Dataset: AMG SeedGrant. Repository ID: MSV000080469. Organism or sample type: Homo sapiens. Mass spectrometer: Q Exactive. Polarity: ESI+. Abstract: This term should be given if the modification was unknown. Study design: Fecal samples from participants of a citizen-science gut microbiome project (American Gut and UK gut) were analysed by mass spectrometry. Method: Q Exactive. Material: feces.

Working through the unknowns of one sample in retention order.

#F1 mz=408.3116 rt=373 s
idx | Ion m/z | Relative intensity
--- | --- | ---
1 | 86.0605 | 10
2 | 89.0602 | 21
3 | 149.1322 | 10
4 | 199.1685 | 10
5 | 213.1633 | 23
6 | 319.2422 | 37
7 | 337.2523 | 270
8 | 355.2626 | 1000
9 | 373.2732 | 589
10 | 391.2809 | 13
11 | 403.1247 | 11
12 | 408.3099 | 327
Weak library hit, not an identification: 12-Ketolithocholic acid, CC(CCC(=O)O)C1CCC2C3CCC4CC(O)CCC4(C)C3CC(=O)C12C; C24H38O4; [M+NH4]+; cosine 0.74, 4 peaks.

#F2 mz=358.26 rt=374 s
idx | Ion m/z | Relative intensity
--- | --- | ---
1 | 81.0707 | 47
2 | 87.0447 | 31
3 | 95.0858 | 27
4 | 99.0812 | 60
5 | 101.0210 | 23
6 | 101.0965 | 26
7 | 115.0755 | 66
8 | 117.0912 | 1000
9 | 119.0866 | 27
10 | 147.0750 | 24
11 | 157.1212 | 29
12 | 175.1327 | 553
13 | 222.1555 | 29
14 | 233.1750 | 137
Low-mass fragments fit 117.0912 C6H13O2+, 115.0755 C6H11O2+, 99.0812 C6H11O+.

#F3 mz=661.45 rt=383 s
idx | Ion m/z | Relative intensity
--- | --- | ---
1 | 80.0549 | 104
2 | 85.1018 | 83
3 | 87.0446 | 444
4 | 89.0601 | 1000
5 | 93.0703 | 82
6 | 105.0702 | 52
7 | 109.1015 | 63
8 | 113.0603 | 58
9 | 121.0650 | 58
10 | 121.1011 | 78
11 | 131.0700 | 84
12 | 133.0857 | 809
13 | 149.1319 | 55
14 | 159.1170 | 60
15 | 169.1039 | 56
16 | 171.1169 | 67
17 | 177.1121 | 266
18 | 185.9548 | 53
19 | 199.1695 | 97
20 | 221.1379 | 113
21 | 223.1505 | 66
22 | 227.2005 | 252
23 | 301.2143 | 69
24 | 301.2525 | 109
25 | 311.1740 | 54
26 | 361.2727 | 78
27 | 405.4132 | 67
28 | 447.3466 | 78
Low-mass fragments fit 171.1169 C13H15+, 159.1170 C12H15+, 149.1319 C11H17+, 121.1011 C9H13+, 121.0650 C8H9O+, 113.0603 C6H9O2+, 109.1015 C8H13+, 105.0702 C8H9+, 93.0703 C7H9+, 89.0601 C4H9O2+, 87.0446 C4H7O2+, 85.1018 C6H13+. Possible markers: 89.0601 (polyethylene glycol unit).
